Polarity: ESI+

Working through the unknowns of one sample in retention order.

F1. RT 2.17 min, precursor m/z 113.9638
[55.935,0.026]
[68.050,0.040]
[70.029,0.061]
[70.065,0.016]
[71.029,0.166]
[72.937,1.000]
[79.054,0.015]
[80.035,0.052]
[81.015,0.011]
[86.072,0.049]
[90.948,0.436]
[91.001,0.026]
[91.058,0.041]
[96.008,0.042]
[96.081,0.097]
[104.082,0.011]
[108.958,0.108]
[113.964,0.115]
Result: Reads as iron adduct ion (FeC2H4NO+). Confidence 0.97.

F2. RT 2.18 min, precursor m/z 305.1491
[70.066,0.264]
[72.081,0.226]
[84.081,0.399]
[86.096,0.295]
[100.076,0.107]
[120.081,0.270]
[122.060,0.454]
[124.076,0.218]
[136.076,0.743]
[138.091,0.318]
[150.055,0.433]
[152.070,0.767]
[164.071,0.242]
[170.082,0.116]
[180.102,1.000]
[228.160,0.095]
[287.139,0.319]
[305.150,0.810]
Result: Composition C16H21N2O4+; not identified further. A better scan would help confirm this. Confidence 0.93.
Annotated peaks: 70.066: C4H8N+ | 72.081: C4H10N+ | 84.081: C5H10N+ | 86.096: C5H12N+ | 100.076: C5H10NO+ | 120.081: C8H10N+ | 122.060: C7H8NO+ | 124.076: C7H10NO+ | 136.076: C8H10NO+ | 138.091: C8H12NO+ | 150.055: C8H8NO2+ | 152.070: C8H10NO2+ | 164.071: C9H10NO2+ | 170.082: C8H12NO3+ | 180.102: C10H14NO2+ | 287.139: C16H19N2O3+ (H2O lost) | 305.150: C16H21N2O4+ (precursor)

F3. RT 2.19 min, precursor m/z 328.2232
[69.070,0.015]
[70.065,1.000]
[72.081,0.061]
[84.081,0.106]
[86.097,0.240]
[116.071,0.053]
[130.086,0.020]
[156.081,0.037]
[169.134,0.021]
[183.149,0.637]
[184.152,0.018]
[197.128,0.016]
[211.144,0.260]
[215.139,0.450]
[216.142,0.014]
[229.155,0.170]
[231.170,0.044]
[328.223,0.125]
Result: Tentatively CCC(C)C(NC(=O)C1CCCN1C(=O)C(N)C(C)C)C(=O)O or a related isomer (C16H29N3O4, [M+H]+). Confidence 0.52.
Chance of each structure for C16H29N3O4 [M+H]+: 0.28 Ile-Pro-Val, CCC(C)C(N)C(=O)N1CCCC1C(=O)NC(C(=O)O)C(C)C | 0.10 Leu-Pro-Val, CC(C)CC(N)C(=O)N1CCCC1C(=O)NC(C(=O)O)C(C)C | 0.03 CCC(C)C(NC(=O)C1CCCN1C(=O)C(N)C(C)C)C(=O)O | 0.59 not listed
Annotated peaks: 70.065: C4H8N+ | 72.081: C4H10N+ | 84.081: C5H10N+ | 86.097: C5H12N+ | 116.071: C5H10NO2+ | 183.149: C10H19N2O+ | 211.144: C11H19N2O2+ | 215.139: C10H19N2O3+ | 229.155: C11H21N2O3+ (C5H9NO lost) | 231.170: C11H23N2O3+ (C5H7NO lost) | 328.223: C16H30N3O4+ (precursor)

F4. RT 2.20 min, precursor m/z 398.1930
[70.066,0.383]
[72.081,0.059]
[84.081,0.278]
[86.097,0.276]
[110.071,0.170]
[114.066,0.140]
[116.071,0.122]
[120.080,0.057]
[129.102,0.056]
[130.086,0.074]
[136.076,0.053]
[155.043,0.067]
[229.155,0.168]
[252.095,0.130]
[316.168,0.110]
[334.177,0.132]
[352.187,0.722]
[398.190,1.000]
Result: Mass differences fit CH2O2 to 352.187, CH2O2 + H2O to 334.177. Low-mass fragments fit 136.076 C8H10NO+, 130.086 C6H12NO2+, 129.102 C6H13N2O+, 120.080 C8H10N+, 116.071 C5H10NO2+, 114.066 C4H8N3O+, 110.071 C5H8N3+, 86.097 C5H12N+, 84.081 C5H10N+, 72.081 C4H10N+, 70.066 C4H8N+. Commonly read as 110.071 (histidine immonium), 86.097 (leucine or isoleucine immonium), 84.081 (lysine or pipecolate immonium), though other structures fit. Formula candidates: C18H28N3O7+ (score 0.49, explains 95%). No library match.

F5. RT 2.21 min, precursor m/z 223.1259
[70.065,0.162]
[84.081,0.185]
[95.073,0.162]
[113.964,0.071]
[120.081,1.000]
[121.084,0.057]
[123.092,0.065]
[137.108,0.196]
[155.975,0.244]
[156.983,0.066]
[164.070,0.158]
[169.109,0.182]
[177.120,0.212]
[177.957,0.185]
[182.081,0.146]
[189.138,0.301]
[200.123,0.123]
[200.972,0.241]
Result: Mass differences fit H2S to 189.138, CH2O2 to 177.120. Low-mass fragments fit 137.108 C8H13N2+, 123.092 C7H11N2+, 120.081 C8H10N+, 84.081 C5H10N+, 70.065 C4H8N+. Commonly read as 120.081 (phenylalanine immonium), 84.081 (lysine or pipecolate immonium), 70.065 (proline immonium), though other structures fit. Formula candidates: C12H19N2S+ (score 0.36, explains 49%). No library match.

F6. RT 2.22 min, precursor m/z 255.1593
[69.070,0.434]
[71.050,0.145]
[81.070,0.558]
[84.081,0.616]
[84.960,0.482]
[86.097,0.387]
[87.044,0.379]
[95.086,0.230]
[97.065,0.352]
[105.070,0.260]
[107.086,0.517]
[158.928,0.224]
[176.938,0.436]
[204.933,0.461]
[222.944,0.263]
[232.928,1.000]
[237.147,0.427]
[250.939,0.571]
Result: Low-mass fragments fit 107.086 C8H11+, 105.070 C8H9+, 97.065 C6H9O+, 95.086 C7H11+, 87.044 C4H7O2+, 86.097 C5H12N+, 84.081 C5H10N+, 81.070 C6H9+, 71.050 C4H7O+, 69.070 C5H9+. Commonly read as 86.097 (leucine or isoleucine immonium), 84.081 (lysine or pipecolate immonium), though other structures fit. Formula: undetermined. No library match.

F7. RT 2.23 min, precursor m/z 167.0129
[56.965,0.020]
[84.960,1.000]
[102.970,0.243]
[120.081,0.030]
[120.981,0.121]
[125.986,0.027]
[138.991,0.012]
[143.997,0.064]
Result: Likely inorganic or metal-containing ion. Confidence 0.80.

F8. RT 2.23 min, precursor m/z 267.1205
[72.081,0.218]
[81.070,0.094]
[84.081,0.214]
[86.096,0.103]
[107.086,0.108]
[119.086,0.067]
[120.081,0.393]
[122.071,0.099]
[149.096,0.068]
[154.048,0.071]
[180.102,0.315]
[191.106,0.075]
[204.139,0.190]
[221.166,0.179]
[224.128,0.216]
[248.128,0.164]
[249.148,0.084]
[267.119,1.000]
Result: Low-mass fragments fit 122.071 C6H8N3+, 120.081 C8H10N+, 107.086 C8H11+, 86.096 C5H12N+, 84.081 C5H10N+, 81.070 C6H9+, 72.081 C4H10N+. Commonly read as 120.081 (phenylalanine immonium), 86.096 (leucine or isoleucine immonium), 84.081 (lysine or pipecolate immonium), though other structures fit. Formula: undetermined. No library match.

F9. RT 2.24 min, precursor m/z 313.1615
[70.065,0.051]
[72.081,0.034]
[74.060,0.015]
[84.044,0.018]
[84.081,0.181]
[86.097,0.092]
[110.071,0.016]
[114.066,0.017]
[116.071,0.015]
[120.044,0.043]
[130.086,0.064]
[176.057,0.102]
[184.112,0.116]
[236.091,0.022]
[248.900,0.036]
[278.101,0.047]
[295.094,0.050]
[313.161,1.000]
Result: Low-mass fragments fit 130.086 C6H12NO2+, 116.071 C5H10NO2+, 114.066 C4H8N3O+, 110.071 C5H8N3+, 86.097 C5H12N+, 84.081 C5H10N+, 84.044 C4H6NO+, 74.060 C3H8NO+, 72.081 C4H10N+, 70.065 C4H8N+. Commonly read as 86.097 (leucine or isoleucine immonium), 84.081 (lysine or pipecolate immonium), 70.065 (proline immonium), though other structures fit. Formula: undetermined. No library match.

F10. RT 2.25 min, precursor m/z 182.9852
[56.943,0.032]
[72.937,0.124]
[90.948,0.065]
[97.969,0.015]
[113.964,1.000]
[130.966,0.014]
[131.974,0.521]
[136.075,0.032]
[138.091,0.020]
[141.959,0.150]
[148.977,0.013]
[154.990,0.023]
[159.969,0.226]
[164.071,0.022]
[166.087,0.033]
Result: Likely inorganic or metal-containing ion. Confidence 0.80.

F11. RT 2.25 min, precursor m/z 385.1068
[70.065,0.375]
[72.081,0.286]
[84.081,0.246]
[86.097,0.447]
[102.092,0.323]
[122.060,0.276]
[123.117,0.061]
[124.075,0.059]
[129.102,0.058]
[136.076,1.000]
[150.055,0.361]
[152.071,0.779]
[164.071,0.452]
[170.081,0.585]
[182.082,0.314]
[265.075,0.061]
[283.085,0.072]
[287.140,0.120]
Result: Formula candidates: C16H21N2O7S+ (score 0.73, explains 98%). The first would be C16H20N2O7S as [M+H]+. Under C16H21N2O7S+: main product ions: 287.140 C16H19N2O3+, 265.075 C10H17O6S+, 182.082 C9H12NO3+, 170.081 C8H12NO3+, 164.071 C9H10NO2+, 152.071 C8H10NO2+, 150.055 C8H8NO2+, 136.076 C8H10NO+, 129.102 C6H13N2O+, 124.075 C7H10NO+, 123.117 C9H15+, 122.060 C7H8NO+, 102.092 C5H12NO+, 86.097 C5H12N+, 84.081 C5H10N+, 72.081 C4H10N+, 70.065 C4H8N+. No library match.

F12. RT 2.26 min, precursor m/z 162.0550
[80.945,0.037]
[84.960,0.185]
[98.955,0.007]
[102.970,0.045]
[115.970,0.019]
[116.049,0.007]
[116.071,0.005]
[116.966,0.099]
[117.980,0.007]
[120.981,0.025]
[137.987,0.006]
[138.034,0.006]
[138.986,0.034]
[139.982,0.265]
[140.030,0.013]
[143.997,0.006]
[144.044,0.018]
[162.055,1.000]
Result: Reads as magnesium adduct ion (MgC3H12N3OS+). Confidence 0.56.

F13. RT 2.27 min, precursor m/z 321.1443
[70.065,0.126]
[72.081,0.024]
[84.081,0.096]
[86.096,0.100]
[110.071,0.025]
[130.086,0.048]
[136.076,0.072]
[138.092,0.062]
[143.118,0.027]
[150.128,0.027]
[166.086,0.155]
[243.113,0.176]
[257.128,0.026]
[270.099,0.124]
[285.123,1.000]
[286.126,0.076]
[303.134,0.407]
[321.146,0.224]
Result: Tentatively Cc1ncc(CO)c(Cc2nc(C)c(O)c(CO)c2CO)c1O or a related isomer (C16H20N2O5, [M+H]+). Confidence 0.50.
Chance of each structure for C16H20N2O5 [M+H]+: 0.33 Cc1ncc(CO)c(Cc2nc(C)c(O)c(CO)c2CO)c1O | 0.13 CC1=C(O)C(=CO)C(CO)=CN1Cc1cnc(C)c(O)c1CO | 0.08 Cc1ncc(CO)c(CO)c1Oc1c(C)ncc(CO)c1CO | 0.04 Cc1ncc(Cc2nc(C)c(O)c(CO)c2CO)c(CO)c1O | 0.03 Cc1ncc(COCc2c(CO)cnc(C)c2O)c(CO)c1O | 0.39 not listed
Annotated peaks: 70.065: C4H8N+ | 84.081: C5H10N+ | 86.096: C5H12N+ | 130.086: C6H12NO2+ | 136.076: C8H10NO+ | 138.092: C8H12NO+ | 166.086: C9H12NO2+ | 243.113: C14H15N2O2+ (C2H6O3 lost) | 270.099: C15H14N2O3+• | 285.123: C16H17N2O3+ (2 H2O lost) | 303.134: C16H19N2O4+ (H2O lost) | 321.146: C16H21N2O5+ (precursor)

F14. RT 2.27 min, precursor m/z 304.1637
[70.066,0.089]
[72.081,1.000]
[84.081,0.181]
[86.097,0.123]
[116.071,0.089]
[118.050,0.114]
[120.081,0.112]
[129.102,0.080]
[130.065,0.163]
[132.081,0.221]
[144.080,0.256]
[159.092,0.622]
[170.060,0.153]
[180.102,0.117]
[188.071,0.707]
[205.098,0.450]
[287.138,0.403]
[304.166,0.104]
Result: Likely Val-trp, CC(C)C(N)C(=O)NC(Cc1c[nH]c2ccccc12)C(=O)O or a close isomer (C16H21N3O3, [M+H]+). Class: Carboxylic acids and derivatives. Confidence 0.74.
Chance of each structure for C16H21N3O3 [M+H]+: 0.74 Val-trp, CC(C)C(N)C(=O)NC(Cc1c[nH]c2ccccc12)C(=O)O | 0.04 tryptophylvaline, CC(C)C(NC(=O)C(N)Cc1c[nH]c2ccccc12)C(=O)O | 0.03 2-(2-aminopentanoylamino)-3-(1H-indol-3-yl)propanoic acid, CCCC(N)C(=O)NC(Cc1c[nH]c2ccccc12)C(=O)O | 0.19 not listed
Annotated peaks: 70.066: C4H8N+ | 72.081: C4H10N+ | 84.081: C5H10N+ | 86.097: C5H12N+ | 116.071: C5H10NO2+ | 118.050: C4H8NO3+ | 120.081: C8H10N+ | 129.102: C6H13N2O+ | 130.065: C9H8N+ | 132.081: C9H10N+ | 144.080: C10H10N+ | 159.092: C10H11N2+ | 170.060: C11H8NO+ | 180.102: C10H14NO2+ | 188.071: C11H10NO2+ | 205.098: C11H13N2O2+ (C5H9NO lost) | 287.138: C16H19N2O3+ (NH3 lost) | 304.166: C16H22N3O3+ (precursor)

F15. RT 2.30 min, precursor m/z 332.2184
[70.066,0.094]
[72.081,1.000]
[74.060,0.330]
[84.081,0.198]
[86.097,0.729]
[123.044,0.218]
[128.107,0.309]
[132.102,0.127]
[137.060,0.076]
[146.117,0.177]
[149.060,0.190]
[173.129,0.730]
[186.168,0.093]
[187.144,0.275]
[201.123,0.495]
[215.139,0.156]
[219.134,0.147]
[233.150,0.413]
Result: Likely formula C15H29N3O5 ([M+H]+, ion C15H30N3O5+). Confidence 0.97.
Chance of each structure for C15H29N3O5 [M+H]+: 0.07 Leu-Thr-Val, CC(C)CC(N)C(=O)NC(C(=O)NC(C(=O)O)C(C)C)C(C)O | 0.07 Val-Thr-Leu, CC(C)CC(NC(=O)C(NC(=O)C(N)C(C)C)C(C)O)C(=O)O | 0.86 not listed
Annotated peaks: 70.066: C4H8N+ | 72.081: C4H10N+ | 74.060: C3H8NO+ | 84.081: C5H10N+ | 86.097: C5H12N+ | 123.044: C7H7O2+ | 128.107: C7H14NO+ | 132.102: C6H14NO2+ | 137.060: C8H9O2+ | 146.117: C7H16NO2+ | 149.060: C9H9O2+ | 173.129: C8H17N2O2+ | 187.144: C9H19N2O2+ | 201.123: C9H17N2O3+ | 215.139: C10H19N2O3+ | 219.134: C9H19N2O4+ | 233.150: C10H21N2O4+ (C5H9NO lost)
